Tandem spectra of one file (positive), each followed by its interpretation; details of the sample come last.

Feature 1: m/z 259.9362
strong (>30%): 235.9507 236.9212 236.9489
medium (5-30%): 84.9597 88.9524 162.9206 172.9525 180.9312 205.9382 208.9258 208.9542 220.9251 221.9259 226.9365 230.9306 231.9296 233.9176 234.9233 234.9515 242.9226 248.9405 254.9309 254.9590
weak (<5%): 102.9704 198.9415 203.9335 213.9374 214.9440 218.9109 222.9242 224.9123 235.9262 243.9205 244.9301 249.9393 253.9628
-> Likely inorganic or metal-containing ion. Estimated probability 0.80. It comes off at 4.7 min.

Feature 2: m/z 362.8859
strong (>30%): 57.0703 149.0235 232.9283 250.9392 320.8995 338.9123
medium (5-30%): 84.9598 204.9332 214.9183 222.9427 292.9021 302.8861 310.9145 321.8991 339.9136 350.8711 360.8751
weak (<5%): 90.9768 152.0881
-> Likely inorganic or metal-containing ion. Estimated probability 0.80. It comes off at 3.6 min.

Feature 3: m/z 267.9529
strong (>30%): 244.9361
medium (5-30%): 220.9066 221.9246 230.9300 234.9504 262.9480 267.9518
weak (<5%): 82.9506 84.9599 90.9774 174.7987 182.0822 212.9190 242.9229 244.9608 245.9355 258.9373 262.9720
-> Likely inorganic or metal-containing ion. Estimated probability 0.80. It comes off at 5.4 min.

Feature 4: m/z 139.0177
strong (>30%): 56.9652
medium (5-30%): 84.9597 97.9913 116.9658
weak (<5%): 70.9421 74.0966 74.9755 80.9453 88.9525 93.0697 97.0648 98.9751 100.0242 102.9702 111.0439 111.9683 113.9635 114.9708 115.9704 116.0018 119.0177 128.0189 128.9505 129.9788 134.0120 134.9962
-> Likely inorganic or metal-containing ion. This scan alone may not settle the call. Estimated probability 0.78. It comes off at 2.3 min.

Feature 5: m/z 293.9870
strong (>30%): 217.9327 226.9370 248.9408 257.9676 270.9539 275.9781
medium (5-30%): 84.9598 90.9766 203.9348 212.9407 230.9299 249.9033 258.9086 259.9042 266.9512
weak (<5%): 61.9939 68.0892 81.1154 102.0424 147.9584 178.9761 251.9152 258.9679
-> Likely inorganic or metal-containing ion. Estimated probability 0.80. It comes off at 4.7 min.

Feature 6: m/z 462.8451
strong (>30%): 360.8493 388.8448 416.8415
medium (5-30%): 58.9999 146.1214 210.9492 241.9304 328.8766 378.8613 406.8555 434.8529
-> Likely inorganic or metal-containing ion. Estimated probability 0.80. It comes off at 3.6 min.

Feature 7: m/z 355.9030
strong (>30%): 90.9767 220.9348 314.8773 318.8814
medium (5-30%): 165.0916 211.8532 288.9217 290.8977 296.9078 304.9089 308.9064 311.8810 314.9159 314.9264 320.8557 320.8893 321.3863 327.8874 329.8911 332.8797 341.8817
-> Tentative composition C9H4Cl2NO8S+. It comes off at 0.5 min.

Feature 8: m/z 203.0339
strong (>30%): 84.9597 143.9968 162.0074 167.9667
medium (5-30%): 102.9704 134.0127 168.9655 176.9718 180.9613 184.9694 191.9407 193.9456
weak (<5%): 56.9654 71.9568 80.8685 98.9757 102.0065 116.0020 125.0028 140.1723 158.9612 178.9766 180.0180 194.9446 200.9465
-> Likely inorganic or metal-containing ion. Estimated probability 0.80. It comes off at 4.5 min.

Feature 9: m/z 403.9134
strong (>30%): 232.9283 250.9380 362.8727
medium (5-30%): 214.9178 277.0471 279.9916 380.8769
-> Likely inorganic or metal-containing ion. Estimated probability 0.80. It comes off at 3.7 min.

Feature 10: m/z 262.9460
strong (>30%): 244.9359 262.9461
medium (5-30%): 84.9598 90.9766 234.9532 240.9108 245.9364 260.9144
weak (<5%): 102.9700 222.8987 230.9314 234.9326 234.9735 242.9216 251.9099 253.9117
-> Likely inorganic or metal-containing ion. Estimated probability 0.80. It comes off at 3.2 min.

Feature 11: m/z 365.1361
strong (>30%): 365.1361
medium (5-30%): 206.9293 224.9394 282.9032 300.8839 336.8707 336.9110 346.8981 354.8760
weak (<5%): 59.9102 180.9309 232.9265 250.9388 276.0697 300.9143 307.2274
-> Tentative composition C22H21O5+. May be an in-source fragment. It comes off at 5.1 min.

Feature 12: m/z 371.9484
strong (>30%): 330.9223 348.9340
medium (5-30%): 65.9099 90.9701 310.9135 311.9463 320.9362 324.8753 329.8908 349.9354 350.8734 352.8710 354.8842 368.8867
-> Likely inorganic or metal-containing ion. Estimated probability 0.80. It comes off at 3.0 min.

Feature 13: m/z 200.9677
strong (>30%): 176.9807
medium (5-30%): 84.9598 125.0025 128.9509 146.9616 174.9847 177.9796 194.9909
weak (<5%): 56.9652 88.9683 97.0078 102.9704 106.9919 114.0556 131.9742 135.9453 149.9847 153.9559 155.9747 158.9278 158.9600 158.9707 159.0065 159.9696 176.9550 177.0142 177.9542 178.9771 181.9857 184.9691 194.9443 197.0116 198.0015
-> Likely inorganic or metal-containing ion. Estimated probability 0.80. It comes off at 2.9 min.

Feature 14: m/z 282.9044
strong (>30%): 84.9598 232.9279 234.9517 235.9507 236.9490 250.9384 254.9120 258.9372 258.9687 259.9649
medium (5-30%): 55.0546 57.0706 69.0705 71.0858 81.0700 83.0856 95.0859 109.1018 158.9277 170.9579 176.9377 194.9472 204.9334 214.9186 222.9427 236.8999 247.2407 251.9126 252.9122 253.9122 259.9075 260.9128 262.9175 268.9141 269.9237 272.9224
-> Likely inorganic or metal-containing ion. Estimated probability 0.80. It comes off at 1.5 min.

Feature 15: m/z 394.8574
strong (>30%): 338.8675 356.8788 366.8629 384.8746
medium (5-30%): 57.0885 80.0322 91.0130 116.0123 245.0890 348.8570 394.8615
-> Likely inorganic or metal-containing ion. Estimated probability 0.80. It comes off at 5.3 min.

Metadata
Mass spectrometer: Q Exactive
Study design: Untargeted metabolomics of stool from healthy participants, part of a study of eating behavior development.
Method: C18 RP-UHPLC, Q Exactive, positive mode
Run type: blank
Data set: SEED Group - Eating behavior development in infants
